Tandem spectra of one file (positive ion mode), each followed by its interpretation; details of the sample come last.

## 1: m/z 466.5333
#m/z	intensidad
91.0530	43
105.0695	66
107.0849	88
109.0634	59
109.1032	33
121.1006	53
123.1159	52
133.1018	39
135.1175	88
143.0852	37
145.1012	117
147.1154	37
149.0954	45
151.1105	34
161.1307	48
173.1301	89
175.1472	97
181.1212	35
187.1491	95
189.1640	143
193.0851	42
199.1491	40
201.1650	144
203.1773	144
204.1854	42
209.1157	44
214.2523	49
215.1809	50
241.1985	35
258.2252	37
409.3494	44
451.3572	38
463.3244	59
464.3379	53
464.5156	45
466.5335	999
Best ion formula, uncertain: C32H68N+. This scan alone may not settle the call. tR 7.9 min.

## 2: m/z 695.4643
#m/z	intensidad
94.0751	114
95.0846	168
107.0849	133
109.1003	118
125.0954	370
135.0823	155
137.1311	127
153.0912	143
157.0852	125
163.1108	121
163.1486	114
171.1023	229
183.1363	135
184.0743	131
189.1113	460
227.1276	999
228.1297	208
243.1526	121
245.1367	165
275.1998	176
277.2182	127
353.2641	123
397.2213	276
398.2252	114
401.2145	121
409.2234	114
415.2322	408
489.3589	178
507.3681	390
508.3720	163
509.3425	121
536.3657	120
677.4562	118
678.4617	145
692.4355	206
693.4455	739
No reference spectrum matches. Formula: undetermined. Precursor loses H2O to 677.4562. Small ions: 171.1023 C9H15O3+, 163.1486 C12H19+, 107.0849 C8H11+. tR 7.0 min.

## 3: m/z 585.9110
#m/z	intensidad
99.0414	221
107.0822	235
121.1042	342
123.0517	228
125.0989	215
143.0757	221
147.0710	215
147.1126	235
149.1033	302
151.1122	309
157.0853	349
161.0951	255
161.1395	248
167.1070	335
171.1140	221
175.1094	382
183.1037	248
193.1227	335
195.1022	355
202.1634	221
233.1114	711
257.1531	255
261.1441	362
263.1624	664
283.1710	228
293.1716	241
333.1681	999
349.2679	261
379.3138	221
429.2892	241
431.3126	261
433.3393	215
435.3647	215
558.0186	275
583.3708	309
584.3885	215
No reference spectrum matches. Formula: undetermined. Small ions: 161.1395 C6H17N4O+, 151.1122 C10H15O+, 147.1126 C6H15N2O2+. tR 8.2 min.

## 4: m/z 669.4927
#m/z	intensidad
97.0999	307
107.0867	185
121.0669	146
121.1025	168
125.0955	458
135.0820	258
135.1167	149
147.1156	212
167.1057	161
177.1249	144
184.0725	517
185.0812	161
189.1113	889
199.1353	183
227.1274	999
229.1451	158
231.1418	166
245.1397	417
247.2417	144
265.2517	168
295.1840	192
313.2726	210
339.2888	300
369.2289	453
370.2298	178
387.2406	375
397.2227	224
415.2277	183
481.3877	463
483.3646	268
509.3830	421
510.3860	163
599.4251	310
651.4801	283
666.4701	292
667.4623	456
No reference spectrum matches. Formula: undetermined. Precursor loses H2O to 651.4801. Small ions: 135.1167 C10H15+. tR 8.2 min.

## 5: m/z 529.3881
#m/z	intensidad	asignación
81.0705	120	C6H9+
95.0837	224
95.1153	120
105.0712	140
109.1015	170	C8H13+
119.0851	233	C9H11+
123.1168	241	C9H15+
125.0965	120	C8H13O+
135.1168	150	C10H15+
145.1008	235	C11H13+
149.1307	156
151.1116	126	C10H15O+
160.1194	123
162.0973	161
163.1516	183
173.1321	208	C13H17+
175.1484	276	C13H19+
177.1624	233
187.1483	432	C14H19+
189.1634	999	C14H21+
190.1666	227
191.1779	148
201.1663	293
203.1342	137
203.1792	684	C15H23+
205.1902	222
227.1263	197
227.1776	145
233.1165	131	C14H17O3+
245.1424	194
253.1428	244	C14H21O4+
267.2132	140
353.3049	219	C22H41O3+
409.3448	194	C29H45O+
451.3573	148	C31H47O2+ loss of C2H6O3
529.3951	276	C33H53O5+ (precursor)
Best ion formula, uncertain: C33H53O5+. tR 7.9 min.

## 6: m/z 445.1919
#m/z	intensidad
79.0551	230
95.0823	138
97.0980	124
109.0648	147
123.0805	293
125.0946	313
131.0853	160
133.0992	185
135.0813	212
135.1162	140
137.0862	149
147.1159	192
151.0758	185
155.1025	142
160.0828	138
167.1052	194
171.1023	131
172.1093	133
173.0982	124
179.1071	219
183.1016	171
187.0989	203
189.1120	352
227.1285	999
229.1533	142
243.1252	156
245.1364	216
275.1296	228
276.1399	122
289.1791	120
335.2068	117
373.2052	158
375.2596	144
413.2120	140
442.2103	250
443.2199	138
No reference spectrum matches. Formula: undetermined. Small ions: 171.1023 C9H15O3+, 135.1162 C10H15+, 135.0813 C9H11O+, 131.0853 C10H11+, 79.0551 C6H7+. tR 4.1 min.

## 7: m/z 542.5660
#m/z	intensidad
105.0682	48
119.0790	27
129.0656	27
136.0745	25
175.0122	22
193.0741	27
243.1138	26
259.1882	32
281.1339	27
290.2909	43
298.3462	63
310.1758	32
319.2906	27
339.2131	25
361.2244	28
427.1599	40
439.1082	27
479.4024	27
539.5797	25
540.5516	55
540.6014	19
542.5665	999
Best ion formula, uncertain: C38H72N+. This scan alone may not settle the call. tR 9.9 min.

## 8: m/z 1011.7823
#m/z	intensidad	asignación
211.1315	101	C10H20NaO3+
233.1157	644	C12H18NaO3+
234.1164	104
235.1294	80	C12H20NaO3+
505.3857	48
515.3727	67
517.3846	999
518.3894	424
519.3987	378
520.4064	61
521.3820	55
575.4324	44	C35H59O6+
1009.6899	44
Best ion formula, uncertain: C60H108NaO10+. Another ion of the same compound would help confirm this. tR 8.7 min.

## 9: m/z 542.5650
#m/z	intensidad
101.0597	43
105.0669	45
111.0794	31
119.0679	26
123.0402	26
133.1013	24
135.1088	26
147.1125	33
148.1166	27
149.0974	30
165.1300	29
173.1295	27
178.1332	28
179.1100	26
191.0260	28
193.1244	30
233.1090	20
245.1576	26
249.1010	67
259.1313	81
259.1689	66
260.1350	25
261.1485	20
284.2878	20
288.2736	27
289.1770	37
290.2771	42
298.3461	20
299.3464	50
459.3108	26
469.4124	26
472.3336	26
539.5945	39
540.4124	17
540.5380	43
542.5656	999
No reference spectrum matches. Formula: undetermined. Small ions: 147.1125 C6H15N2O2+, 133.1013 C10H13+. tR 9.3 min.

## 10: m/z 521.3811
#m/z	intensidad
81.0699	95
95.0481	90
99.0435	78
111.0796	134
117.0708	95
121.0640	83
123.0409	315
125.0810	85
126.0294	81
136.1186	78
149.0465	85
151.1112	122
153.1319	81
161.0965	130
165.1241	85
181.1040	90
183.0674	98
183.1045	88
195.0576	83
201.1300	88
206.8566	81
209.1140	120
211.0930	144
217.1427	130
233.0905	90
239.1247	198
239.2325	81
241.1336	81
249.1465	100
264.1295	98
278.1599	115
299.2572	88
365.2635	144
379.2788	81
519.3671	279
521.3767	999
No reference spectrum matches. Formula: undetermined. Small ions: 117.0708 C9H9+, 81.0699 C6H9+. tR 7.8 min.

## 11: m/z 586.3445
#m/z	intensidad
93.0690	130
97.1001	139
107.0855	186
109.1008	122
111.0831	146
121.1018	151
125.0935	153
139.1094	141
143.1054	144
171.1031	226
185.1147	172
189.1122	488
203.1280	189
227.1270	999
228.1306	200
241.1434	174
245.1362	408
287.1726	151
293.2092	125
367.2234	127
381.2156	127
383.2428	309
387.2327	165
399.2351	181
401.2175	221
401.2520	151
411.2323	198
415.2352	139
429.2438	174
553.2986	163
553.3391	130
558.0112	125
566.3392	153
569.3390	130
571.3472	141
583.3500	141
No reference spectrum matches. Formula: undetermined. Precursor loses HF to 566.3392. Small ions: 121.1018 C9H13+, 109.1008 C8H13+, 107.0855 C8H11+. tR 5.3 min.

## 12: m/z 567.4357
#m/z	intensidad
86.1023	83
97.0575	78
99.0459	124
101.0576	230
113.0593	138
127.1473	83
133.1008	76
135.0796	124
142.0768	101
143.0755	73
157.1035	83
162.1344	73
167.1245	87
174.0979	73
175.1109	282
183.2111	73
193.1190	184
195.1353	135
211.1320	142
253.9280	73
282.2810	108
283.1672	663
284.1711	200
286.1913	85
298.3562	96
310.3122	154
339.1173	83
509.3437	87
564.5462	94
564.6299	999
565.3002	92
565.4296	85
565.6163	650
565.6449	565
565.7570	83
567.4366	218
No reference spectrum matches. Formula: undetermined. Small ions: 133.1008 C10H13+, 127.1473 C9H19+. tR 9.5 min.

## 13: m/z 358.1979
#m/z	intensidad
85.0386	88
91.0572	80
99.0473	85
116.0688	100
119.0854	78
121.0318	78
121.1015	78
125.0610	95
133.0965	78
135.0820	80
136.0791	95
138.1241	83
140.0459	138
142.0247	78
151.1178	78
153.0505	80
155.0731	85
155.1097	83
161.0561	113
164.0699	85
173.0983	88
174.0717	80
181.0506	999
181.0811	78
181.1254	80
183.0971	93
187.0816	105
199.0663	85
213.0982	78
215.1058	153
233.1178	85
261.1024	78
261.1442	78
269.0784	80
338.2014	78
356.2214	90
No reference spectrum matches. Formula: undetermined. Small ions: 133.0965 C5H13N2O2+, 121.1015 C9H13+, 119.0854 C9H11+. tR 2.8 min.

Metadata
Sample origin: Homo sapiens
Instrument: maXis
Extract: methanol 100%
Method: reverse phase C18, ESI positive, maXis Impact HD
Side: Right
Material: face skin swab
Treatment: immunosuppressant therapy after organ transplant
Clinical group: transplant recipients, chronic illness
Time: lab visit
Title: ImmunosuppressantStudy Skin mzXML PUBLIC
